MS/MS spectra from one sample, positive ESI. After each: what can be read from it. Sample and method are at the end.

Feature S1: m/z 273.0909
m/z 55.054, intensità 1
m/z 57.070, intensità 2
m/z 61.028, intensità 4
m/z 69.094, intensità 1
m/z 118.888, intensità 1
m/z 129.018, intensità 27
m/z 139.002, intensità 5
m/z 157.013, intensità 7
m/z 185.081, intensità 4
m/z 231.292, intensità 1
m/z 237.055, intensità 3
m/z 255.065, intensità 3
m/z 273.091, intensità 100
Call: Best ion formula, uncertain: C19H13O2+. This scan alone may not settle the call. The spectrum may be mixed. RT 4.0 min. CE 23.

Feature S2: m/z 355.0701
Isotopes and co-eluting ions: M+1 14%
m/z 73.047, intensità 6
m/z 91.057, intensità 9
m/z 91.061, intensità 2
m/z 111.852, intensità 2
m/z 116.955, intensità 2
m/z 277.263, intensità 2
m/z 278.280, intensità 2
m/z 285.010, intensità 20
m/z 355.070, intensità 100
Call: Likely siloxane background ion. RT 4.0 min. CE 23.

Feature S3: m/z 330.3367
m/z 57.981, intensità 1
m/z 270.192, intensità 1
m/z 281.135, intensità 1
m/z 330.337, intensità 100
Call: Best ion formula, uncertain: C20H44NO2+. The spectrum may be mixed. RT 4.0 min. CE 23.

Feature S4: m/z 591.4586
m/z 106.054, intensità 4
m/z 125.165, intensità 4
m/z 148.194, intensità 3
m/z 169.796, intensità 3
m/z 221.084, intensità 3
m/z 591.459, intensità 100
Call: The ion is C34H64NaO6+. This ion alone may not settle the call. RT 4.0 min. CE 23.

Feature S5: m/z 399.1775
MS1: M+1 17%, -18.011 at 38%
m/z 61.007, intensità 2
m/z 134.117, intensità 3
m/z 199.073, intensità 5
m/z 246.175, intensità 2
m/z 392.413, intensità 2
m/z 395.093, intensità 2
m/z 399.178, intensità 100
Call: Best ion formula, uncertain: C21H28NaO6+. This scan alone may not settle the call. RT 4.1 min. CE 23.

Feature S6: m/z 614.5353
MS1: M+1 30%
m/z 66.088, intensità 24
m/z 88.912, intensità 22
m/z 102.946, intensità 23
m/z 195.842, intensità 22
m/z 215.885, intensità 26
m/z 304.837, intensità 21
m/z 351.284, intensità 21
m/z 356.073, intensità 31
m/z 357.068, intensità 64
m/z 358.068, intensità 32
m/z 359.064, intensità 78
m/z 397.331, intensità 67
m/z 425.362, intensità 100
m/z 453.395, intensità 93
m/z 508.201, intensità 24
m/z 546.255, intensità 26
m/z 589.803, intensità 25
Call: Best ion formula, uncertain: C36H72NO6+. RT 4.1 min. CE 23.

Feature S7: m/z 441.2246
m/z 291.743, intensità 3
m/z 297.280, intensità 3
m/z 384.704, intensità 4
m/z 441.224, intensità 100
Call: Best ion formula, uncertain: C24H34NaO6+. This ion alone may not settle the call. The spectrum may be mixed. RT 4.1 min. CE 23.

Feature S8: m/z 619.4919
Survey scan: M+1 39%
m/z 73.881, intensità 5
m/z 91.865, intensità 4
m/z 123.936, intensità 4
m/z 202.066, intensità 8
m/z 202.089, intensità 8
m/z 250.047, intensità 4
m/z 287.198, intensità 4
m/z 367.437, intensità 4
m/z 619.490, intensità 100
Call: Best ion formula, uncertain: C36H68NaO6+. This ion alone may not settle the call. RT 4.1 min. CE 23.

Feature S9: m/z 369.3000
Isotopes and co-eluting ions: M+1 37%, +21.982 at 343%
m/z 57.070, intensità 10 C4H9+
m/z 88.940, intensità 3
m/z 99.080, intensità 6 C6H11O+
m/z 99.881, intensità 3
m/z 127.112, intensità 27 C8H15O+
m/z 127.970, intensità 3
m/z 166.075, intensità 3
m/z 184.093, intensità 4
m/z 366.413, intensità 4
m/z 369.300, intensità 100 C22H41O4+ (precursor)
Call: Best ion formula, uncertain: C22H41O4+. Possibly formed in the source. RT 4.1 min. CE 23.

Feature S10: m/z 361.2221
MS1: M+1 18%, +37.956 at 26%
m/z 95.085, intensità 10 C7H11+
m/z 127.146, intensità 8
m/z 129.018, intensità 30 C5H5O4+
m/z 133.101, intensità 9 C10H13+
m/z 163.106, intensità 10
m/z 185.081, intensità 100 C9H13O4+
m/z 217.271, intensità 9
m/z 259.153, intensità 12 C13H23O5+
m/z 292.871, intensità 8
m/z 295.071, intensità 10
m/z 311.253, intensità 9
Call: [M+H]+ of C18H32O7; best candidate, uncertain: Tributyl citrate, CCCCOC(=O)CC(O)(CC(=O)OCCCC)C(=O)OCCCC. Class: Carboxylic acids and derivatives. RT 4.1 min. CE 23.
Structure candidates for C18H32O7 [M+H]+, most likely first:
65% Tributyl citrate, CCCCOC(=O)CC(O)(CC(=O)OCCCC)C(=O)OCCCC
11% CCCCOC(=O)CC(O)(CC(=O)OCC(C)C)C(=O)OCCCC
8% tris(2-methylpropyl) 2-hydroxypropane-1,2,3-tricarboxylate, CC(C)COC(=O)CC(O)(CC(=O)OCC(C)C)C(=O)OCC(C)C
16% none of these

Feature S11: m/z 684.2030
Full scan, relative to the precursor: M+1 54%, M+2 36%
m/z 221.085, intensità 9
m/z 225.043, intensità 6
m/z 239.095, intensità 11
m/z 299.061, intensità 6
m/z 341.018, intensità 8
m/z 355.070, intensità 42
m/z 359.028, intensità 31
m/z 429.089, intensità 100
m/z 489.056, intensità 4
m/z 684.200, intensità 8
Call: Likely siloxane background ion. RT 4.1 min. CE 23.

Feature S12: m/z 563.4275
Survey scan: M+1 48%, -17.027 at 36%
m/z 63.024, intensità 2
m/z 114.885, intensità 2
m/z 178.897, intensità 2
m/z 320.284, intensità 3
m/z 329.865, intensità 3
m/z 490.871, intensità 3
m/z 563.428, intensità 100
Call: Best ion formula, uncertain: C32H60NaO6+. This ion alone may not settle the call. RT 4.1 min. CE 23.

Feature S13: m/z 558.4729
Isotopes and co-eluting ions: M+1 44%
m/z 234.903, intensità 10
m/z 276.257, intensità 11
m/z 305.250, intensità 11
m/z 315.858, intensità 11
m/z 369.300, intensità 69 C22H41O4+
m/z 397.332, intensità 100 C24H45O4+
Call: Best ion formula, uncertain: C32H64NO6+. RT 4.1 min. CE 23.

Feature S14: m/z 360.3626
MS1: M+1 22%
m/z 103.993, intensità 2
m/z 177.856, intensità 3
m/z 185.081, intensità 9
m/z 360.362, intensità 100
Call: Best ion formula, uncertain: C25H46N+. RT 4.1 min. CE 23.

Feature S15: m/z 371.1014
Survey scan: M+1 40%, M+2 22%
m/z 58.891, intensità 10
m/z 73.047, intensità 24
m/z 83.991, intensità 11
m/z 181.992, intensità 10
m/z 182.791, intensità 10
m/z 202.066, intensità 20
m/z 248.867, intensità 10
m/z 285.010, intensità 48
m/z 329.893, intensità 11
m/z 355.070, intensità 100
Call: Likely siloxane background ion. RT 4.1 min. CE 23.

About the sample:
Sample origin: Homo sapiens
Mass spectrometer: Thermo Orbitrap Exploris 240
Study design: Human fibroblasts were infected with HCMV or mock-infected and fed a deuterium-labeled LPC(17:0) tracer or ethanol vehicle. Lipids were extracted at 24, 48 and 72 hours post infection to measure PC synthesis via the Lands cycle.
Material: cultured fibroblast cells
Strain: HFF-hTERT fibroblasts
Time: 72 hours post infection
Treatment: HCMV infection (TB40/E-GFP)
Project: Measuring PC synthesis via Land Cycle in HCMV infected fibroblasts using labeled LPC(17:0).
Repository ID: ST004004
